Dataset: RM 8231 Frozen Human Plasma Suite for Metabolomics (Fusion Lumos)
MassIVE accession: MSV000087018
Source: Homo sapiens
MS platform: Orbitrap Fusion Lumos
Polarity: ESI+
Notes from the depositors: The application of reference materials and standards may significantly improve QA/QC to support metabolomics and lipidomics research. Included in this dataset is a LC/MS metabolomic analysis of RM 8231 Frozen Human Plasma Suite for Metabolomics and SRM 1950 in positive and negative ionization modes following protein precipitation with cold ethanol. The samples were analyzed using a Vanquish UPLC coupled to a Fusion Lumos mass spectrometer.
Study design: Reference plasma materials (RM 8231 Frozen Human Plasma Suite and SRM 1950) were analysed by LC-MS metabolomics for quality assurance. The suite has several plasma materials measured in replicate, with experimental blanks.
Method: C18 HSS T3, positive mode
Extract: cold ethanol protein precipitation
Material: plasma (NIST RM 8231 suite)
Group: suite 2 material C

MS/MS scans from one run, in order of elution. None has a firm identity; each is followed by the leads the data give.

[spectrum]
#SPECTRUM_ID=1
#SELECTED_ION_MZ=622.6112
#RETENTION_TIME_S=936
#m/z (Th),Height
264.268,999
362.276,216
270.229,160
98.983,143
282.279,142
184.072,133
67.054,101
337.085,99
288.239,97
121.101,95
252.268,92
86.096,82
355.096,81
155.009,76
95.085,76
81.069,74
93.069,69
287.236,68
Fragment formulas: 264.268 C18H34N+, 121.101 C9H13+, 95.085 C7H11+, 86.096 C5H12N+, 81.069 C6H9+, 67.054 C5H7+. Likely formula C40H79NO3 ([M+H]+, ion C40H80NO3+). Likely class: Sphingolipids. (p = 0.86)

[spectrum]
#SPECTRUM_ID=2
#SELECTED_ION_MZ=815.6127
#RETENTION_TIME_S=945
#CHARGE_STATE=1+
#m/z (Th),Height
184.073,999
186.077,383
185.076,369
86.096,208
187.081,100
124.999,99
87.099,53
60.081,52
By mass alone: 86.096 C5H12N+, 60.081 C3H10N+.

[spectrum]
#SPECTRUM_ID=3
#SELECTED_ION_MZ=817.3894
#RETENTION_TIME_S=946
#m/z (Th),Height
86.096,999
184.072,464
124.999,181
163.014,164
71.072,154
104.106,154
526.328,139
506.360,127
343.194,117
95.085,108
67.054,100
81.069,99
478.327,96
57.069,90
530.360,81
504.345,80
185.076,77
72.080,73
By mass alone: 104.106 C5H14NO+, 95.085 C7H11+, 86.096 C5H12N+, 81.069 C6H9+, 72.080 C4H10N+, 67.054 C5H7+, 57.069 C4H9+. Commonly read as 104.106 (choline), though other structures fit.

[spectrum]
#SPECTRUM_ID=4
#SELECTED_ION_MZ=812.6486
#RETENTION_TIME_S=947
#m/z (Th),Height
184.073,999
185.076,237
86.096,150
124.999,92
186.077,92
Fragments: 184.073 C5H15NO4P+, 86.096 C5H12N+. Tentative composition C47H91NO7P+. (p = 0.83)

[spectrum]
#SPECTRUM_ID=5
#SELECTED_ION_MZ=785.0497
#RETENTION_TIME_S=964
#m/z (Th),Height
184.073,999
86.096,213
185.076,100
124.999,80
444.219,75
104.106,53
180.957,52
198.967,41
By mass alone: 104.106 C5H14NO+, 86.096 C5H12N+.

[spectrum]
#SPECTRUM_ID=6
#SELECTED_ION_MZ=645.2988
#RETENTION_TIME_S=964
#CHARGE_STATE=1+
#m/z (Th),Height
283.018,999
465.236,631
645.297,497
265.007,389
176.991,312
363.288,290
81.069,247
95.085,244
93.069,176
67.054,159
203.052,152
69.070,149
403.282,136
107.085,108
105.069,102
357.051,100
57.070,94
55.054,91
Precursor loses C6H12O6 to 465.236. By mass alone: 107.085 C8H11+, 105.069 C8H9+, 95.085 C7H11+, 93.069 C7H9+, 81.069 C6H9+, 69.070 C5H9+, 67.054 C5H7+, 57.070 C4H9+.

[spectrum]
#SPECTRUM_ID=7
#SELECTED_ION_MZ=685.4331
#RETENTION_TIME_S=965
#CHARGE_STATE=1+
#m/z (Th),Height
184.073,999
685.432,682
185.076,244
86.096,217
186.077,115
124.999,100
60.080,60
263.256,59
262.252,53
By mass alone: 86.096 C5H12N+, 60.080 C3H10N+.

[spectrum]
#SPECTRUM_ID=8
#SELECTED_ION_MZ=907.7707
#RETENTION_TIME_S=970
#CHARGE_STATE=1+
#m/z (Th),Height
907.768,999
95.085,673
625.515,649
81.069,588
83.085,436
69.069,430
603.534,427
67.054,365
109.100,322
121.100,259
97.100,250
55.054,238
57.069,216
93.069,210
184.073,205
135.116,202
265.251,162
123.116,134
By mass alone: 121.100 C9H13+, 109.100 C8H13+, 97.100 C7H13+, 95.085 C7H11+, 83.085 C6H11+, 81.069 C6H9+, 69.069 C5H9+, 67.054 C5H7+.

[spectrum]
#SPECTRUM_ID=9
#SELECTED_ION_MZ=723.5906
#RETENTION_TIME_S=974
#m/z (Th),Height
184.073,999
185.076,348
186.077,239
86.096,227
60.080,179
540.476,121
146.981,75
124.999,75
By mass alone: 86.096 C5H12N+, 60.080 C3H10N+.

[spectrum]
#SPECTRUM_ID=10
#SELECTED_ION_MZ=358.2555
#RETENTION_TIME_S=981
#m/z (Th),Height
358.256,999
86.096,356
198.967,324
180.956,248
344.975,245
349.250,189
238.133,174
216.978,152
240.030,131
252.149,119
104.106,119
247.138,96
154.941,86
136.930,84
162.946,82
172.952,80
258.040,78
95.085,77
By mass alone: 104.106 C5H14NO+, 95.085 C7H11+, 86.096 C5H12N+. Commonly read as 104.106 (choline), though other structures fit.

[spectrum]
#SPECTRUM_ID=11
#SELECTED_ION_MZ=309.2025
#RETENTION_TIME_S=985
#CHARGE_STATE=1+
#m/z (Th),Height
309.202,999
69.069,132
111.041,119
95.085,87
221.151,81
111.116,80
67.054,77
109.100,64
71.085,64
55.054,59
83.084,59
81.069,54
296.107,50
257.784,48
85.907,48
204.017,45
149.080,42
Fragments: 221.151 C12H22NaO2+, 111.116 C8H15+, 111.041 C4H8NaO2+, 95.085 C7H11+, 69.069 C5H9+, 67.054 C5H7+. Likely 2,2,4-Trimethyl-1,3-pentadienol diisobutyrate, CC(C)C(=O)OCC(C)(C)C(OC(=O)C(C)C)C(C)C or a close isomer (C16H30O4, [M+Na]+). Likely class: Carboxylic acids and derivatives. (p = 0.71).
Structure candidates for C16H30O4 [M+Na]+, most likely first: 2,2,4-Trimethyl-1,3-pentadienol diisobutyrate, CC(C)C(=O)OCC(C)(C)C(OC(=O)C(C)C)C(C)C (0.34); (3-butanoyloxy-2,2,4-trimethylpentyl) butanoate, CCCC(=O)OCC(C)(C)C(OC(=O)CCC)C(C)C (0.04); something else (0.62)

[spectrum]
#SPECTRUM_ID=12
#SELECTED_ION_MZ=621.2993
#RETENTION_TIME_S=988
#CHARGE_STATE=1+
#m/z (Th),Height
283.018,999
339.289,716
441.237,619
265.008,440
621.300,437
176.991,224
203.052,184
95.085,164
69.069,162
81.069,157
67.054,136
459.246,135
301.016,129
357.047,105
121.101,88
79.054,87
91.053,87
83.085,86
Precursor loses C6H10O5 to 459.246. Fragments: 203.052 C6H12NaO6+, 176.991 C3H7NaO5P+, 95.085 C7H11+, 69.069 C5H9+. The ion is C27H51NaO12P+.

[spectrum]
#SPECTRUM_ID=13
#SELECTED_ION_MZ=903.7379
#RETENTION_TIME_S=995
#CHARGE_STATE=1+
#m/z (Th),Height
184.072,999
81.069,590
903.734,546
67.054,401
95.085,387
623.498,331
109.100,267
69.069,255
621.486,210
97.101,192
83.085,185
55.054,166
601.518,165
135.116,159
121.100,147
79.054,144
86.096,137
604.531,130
By mass alone: 109.100 C8H13+, 97.101 C7H13+, 95.085 C7H11+, 83.085 C6H11+, 81.069 C6H9+, 69.069 C5H9+, 67.054 C5H7+, 55.054 C4H7+.

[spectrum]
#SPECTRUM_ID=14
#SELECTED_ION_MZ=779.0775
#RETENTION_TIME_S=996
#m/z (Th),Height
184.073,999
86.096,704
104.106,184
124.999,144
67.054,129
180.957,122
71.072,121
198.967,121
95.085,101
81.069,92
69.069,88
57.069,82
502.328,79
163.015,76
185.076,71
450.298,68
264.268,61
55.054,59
By mass alone: 104.106 C5H14NO+, 95.085 C7H11+, 86.096 C5H12N+, 81.069 C6H9+, 69.069 C5H9+, 67.054 C5H7+, 57.069 C4H9+, 55.054 C4H7+. Commonly read as 104.106 (choline), though other structures fit.

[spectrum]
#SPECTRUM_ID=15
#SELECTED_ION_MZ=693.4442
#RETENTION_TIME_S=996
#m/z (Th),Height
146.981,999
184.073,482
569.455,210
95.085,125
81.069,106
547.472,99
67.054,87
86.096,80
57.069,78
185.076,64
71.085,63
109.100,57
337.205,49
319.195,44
By mass alone: 109.100 C8H13+, 95.085 C7H11+, 86.096 C5H12N+, 81.069 C6H9+, 71.085 C5H11+, 67.054 C5H7+, 57.069 C4H9+.

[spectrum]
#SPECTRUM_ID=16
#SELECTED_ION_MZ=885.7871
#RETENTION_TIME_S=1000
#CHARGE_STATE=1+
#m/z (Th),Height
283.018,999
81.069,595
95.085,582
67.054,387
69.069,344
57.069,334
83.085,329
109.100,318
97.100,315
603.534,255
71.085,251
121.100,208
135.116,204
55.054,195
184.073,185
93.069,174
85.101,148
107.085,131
Peaks explained: 95.085 C7H11+, 81.069 C6H9+. The ion is C57H105O6+. Likely class: Glycerolipids. (p = 0.98)

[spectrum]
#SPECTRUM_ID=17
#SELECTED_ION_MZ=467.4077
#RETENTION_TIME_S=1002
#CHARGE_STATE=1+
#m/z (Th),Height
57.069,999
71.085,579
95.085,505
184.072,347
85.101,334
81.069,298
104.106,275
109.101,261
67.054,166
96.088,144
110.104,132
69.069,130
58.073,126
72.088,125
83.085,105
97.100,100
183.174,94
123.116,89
By mass alone: 109.101 C8H13+, 104.106 C5H14NO+, 95.085 C7H11+, 85.101 C6H13+, 81.069 C6H9+, 71.085 C5H11+, 67.054 C5H7+, 57.069 C4H9+. Commonly read as 104.106 (choline), though other structures fit.

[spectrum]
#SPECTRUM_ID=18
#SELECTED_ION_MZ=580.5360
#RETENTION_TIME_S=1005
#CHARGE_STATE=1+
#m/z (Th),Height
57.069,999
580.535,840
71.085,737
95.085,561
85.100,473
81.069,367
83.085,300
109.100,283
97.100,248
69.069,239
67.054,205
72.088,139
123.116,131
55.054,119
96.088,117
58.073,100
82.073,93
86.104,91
By mass alone: 109.100 C8H13+, 97.100 C7H13+, 95.085 C7H11+, 85.100 C6H13+, 83.085 C6H11+, 81.069 C6H9+, 71.085 C5H11+, 57.069 C4H9+.

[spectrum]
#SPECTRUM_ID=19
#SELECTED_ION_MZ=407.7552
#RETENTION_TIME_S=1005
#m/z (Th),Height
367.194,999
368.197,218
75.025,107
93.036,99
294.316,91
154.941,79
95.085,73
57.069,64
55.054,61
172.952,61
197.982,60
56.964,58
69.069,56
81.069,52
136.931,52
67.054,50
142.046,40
By mass alone: 95.085 C7H11+, 81.069 C6H9+, 69.069 C5H9+, 57.069 C4H9+, 55.054 C4H7+.

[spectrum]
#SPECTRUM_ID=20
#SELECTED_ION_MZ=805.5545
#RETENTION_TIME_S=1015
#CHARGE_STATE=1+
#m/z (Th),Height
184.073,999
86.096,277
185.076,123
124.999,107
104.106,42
[M+H]+ of PC 38:7, C46H78NO8P. The selected precursor is its M+1 isotope peak. (p = 0.92)

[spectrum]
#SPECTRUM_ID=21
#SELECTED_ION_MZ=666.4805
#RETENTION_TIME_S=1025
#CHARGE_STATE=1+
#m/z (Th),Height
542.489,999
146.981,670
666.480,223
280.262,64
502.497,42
Main product ions: 280.262 C18H34NO+, 146.981 C2H5NaO4P+. Likely formula C36H70NO6P ([M+Na]+, ion C36H70NNaO6P+).

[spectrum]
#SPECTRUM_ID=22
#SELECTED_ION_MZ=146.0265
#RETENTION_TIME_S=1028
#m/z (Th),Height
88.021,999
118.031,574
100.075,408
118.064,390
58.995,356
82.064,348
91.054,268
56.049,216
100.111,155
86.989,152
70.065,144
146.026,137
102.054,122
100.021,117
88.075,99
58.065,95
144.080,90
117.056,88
Precursor loses CO to 118.031, CH2O2 to 100.021. Main product ions: 118.031 C4H8NOS+, 88.021 C3H6NS+. Likely formula C5H7NO2S ([M+H]+, ion C5H8NO2S+). (p = 0.77).
Structure candidates for C5H7NO2S [M+H]+, most likely first: 2-oxo-2-(1,3-thiazolidin-4-yl)acetaldehyde, O=CC(=O)C1CSCN1 (0.06); 2-oxo-2-(1,3-thiazolidin-5-yl)acetaldehyde, O=CC(=O)C1CNCS1 (0.06); something else (0.88)

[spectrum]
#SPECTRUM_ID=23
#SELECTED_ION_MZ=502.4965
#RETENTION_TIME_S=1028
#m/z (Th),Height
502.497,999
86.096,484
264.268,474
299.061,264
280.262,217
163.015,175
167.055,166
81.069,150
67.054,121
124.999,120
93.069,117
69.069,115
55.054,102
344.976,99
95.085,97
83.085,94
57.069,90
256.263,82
Assigned ions: 280.262 C18H34NO+, 264.268 C18H34N+, 86.096 C5H12N+. Likely formula C34H67NO3 ([M+H-2H2O]+, ion C34H64NO+). (p = 0.76)

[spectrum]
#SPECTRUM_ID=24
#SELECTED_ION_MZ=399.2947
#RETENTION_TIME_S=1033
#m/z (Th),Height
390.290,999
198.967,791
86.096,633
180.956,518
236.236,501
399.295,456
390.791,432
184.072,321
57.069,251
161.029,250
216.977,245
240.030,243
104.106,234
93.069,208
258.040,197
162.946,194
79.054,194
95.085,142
By mass alone: 104.106 C5H14NO+, 95.085 C7H11+, 93.069 C7H9+, 86.096 C5H12N+, 79.054 C6H7+, 57.069 C4H9+. Commonly read as 104.106 (choline), though other structures fit.

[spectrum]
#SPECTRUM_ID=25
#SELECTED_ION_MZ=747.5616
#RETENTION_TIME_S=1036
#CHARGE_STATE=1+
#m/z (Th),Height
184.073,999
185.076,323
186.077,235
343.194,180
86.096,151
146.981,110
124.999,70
Tentative composition C40H80N2O8P+. Another ion of the same compound would help confirm this. (p = 0.85)
